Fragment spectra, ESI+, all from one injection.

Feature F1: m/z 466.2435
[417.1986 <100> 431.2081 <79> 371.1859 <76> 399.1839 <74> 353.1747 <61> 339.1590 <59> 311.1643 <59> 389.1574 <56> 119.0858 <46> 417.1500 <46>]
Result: Composition C24H36NO8+; not identified further. (p = 1.00). RT 523 s.
Peaks: 119.0858 C9H11+; 339.1590 C21H23O4+; 353.1747 C22H25O4+; 371.1859 C22H27O5+ (C2H9NO3 lost); 431.2081 C24H31O7+ (H2O + NH3 lost)

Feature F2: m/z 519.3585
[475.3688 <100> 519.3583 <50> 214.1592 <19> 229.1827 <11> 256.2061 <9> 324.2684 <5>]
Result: Ion C33H47N2O3+, likely [M+H]+ of C33H46N2O3; structure open. (p = 0.73). RT 525 s.
Peaks: 214.1592 C15H20N+; 229.1827 C16H23N+•; 256.2061 C18H26N+; 475.3688 C32H47N2O+ (CO2 lost); 519.3583 C33H47N2O3+ precursor

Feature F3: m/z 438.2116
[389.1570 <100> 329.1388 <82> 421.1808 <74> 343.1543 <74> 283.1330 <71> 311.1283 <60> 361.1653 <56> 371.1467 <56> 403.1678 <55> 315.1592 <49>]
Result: Ion C22H32NO8+, likely [M+NH4]+ of C22H28O8; structure open. (p = 0.97). RT 525 s.
Peaks: 311.1283 C19H19O4+; 315.1592 C19H23O4+; 329.1388 C19H21O5+; 343.1543 C20H23O5+ (C2H9NO3 lost); 361.1653 C20H25O6+ (C2H7NO2 lost)

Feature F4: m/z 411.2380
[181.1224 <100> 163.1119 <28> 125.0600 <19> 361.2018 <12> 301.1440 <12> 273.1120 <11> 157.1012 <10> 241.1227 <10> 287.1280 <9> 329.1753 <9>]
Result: Small ions: 157.1012 C12H13+, 125.0600 C7H9O2+. RT 530 s.

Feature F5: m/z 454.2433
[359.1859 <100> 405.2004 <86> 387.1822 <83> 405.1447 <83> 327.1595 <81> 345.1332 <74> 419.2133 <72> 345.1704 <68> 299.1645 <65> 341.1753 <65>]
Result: Ion C23H36NO8+, likely [M+NH4]+ of C23H32O8; structure open. RT 535 s.

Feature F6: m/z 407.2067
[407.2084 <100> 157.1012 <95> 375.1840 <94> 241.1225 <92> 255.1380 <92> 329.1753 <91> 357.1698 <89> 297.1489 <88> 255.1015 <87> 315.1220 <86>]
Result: Ion C22H31O7+, likely [M+H]+ of C22H30O7; structure open. (p = 0.83). RT 538 s.
Peaks: 157.1012 C12H13+; 241.1225 C16H17O2+; 255.1380 C17H19O2+; 297.1489 C19H21O3+; 329.1753 C20H25O4+ (C2H6O3 lost); 357.1698 C21H25O5+ (CH6O2 lost); 407.2084 C22H31O7+ precursor

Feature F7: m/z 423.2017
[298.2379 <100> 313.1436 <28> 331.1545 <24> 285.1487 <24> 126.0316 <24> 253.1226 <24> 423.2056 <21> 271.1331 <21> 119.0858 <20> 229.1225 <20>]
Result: Ion C22H31O8+, likely [M+H]+ of C22H30O8; structure open. (p = 0.86). RT 538 s.
Peaks: 119.0858 C9H11+; 126.0316 C6H6O3+•; 229.1225 C15H17O2+; 271.1331 C17H19O3+; 285.1487 C18H21O3+; 313.1436 C19H21O4+; 331.1545 C19H23O5+ (C3H8O3 lost); 423.2056 C22H31O8+ precursor

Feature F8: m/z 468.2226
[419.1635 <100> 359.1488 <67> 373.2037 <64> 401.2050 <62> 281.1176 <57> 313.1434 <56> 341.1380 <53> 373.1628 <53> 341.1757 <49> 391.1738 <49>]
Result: Composition C23H34NO9+; not identified further. RT 540 s.

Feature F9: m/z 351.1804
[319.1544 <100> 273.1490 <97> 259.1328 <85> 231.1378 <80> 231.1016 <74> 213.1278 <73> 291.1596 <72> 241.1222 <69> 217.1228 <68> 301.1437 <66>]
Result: Ion C19H27O6+, likely [M+H]+ of C19H26O6; structure open. (p = 0.87). RT 541 s.
Peaks: 213.1278 C15H17O+; 217.1228 C14H17O2+; 231.1016 C14H15O3+; 241.1222 C16H17O2+; 273.1490 C17H21O3+ (C2H6O3 lost); 291.1596 C17H23O4+ (C2H4O2 lost); 301.1437 C18H21O4+ (CH6O2 lost); 319.1544 C18H23O5+ (CH4O lost)

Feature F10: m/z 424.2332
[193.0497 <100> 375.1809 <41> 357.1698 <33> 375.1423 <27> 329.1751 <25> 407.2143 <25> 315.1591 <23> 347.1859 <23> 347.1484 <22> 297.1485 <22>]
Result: Ion C22H34NO7+, likely [M+NH4]+ of C22H30O7; structure open. (p = 0.84). RT 542 s.
Peaks: 193.0497 C10H9O4+; 297.1485 C19H21O3+; 315.1591 C19H23O4+; 329.1751 C20H25O4+ (C2H9NO3 lost); 347.1859 C20H27O5+ (C2H7NO2 lost); 357.1698 C21H25O5+ (CH9NO2 lost); 375.1809 C21H27O6+ (CH7NO lost)

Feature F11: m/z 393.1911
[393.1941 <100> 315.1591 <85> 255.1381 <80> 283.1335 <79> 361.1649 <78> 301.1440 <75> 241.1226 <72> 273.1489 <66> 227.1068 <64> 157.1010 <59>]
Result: Ion C21H29O7+, likely [M+H]+ of C21H28O7; structure open. (p = 0.87). RT 543 s.
Peaks: 157.1010 C12H13+; 227.1068 C15H15O2+; 241.1226 C16H17O2+; 255.1381 C17H19O2+; 273.1489 C17H21O3+; 283.1335 C18H19O3+; 301.1440 C18H21O4+ (C3H8O3 lost); 315.1591 C19H23O4+ (C2H6O3 lost); 361.1649 C20H25O6+ (CH4O lost); 393.1941 C21H29O7+ precursor

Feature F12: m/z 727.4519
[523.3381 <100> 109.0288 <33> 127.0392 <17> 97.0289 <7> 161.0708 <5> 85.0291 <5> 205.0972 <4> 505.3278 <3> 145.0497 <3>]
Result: Small ions: 127.0392 C6H7O3+, 109.0288 C6H5O2+, 97.0289 C5H5O2+. RT 543 s.

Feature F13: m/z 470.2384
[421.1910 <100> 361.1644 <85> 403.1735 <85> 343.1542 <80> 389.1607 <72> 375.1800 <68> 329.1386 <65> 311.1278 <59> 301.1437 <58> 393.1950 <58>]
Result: Ion C23H36NO9+, likely [M+NH4]+ of C23H32O9; structure open. RT 544 s.

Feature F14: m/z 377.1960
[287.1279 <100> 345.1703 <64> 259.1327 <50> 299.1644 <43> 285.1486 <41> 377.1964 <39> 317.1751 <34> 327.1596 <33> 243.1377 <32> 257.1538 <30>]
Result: Ion C21H29O6+, likely [M+H]+ of C21H28O6; structure open. (p = 0.83). RT 547 s.
Peaks: 257.1538 C17H21O2+; 285.1486 C18H21O3+ (C3H8O3 lost); 287.1279 C17H19O4+ (C4H10O2 lost); 299.1644 C19H23O3+ (C2H6O3 lost); 317.1751 C19H25O4+ (C2H4O2 lost); 327.1596 C20H23O4+ (CH6O2 lost); 345.1703 C20H25O5+ (CH4O lost); 377.1964 C21H29O6+ precursor

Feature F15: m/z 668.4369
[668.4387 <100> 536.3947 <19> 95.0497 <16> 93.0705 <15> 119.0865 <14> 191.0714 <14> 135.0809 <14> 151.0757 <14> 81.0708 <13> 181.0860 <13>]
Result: Best ion formula, uncertain: C36H62NO10+. (p = 0.57). RT 548 s.
Peaks: 81.0708 C6H9+; 93.0705 C7H9+; 95.0497 C6H7O+; 119.0865 C9H11+; 135.0809 C9H11O+; 151.0757 C9H11O2+; 181.0860 C10H13O3+; 191.0714 C11H11O3+; 536.3947 C31H54NO6+; 668.4387 C36H62NO10+ precursor

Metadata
Source given for the study: environmental samples
Mass spectrometer: Q Exactive
Preparation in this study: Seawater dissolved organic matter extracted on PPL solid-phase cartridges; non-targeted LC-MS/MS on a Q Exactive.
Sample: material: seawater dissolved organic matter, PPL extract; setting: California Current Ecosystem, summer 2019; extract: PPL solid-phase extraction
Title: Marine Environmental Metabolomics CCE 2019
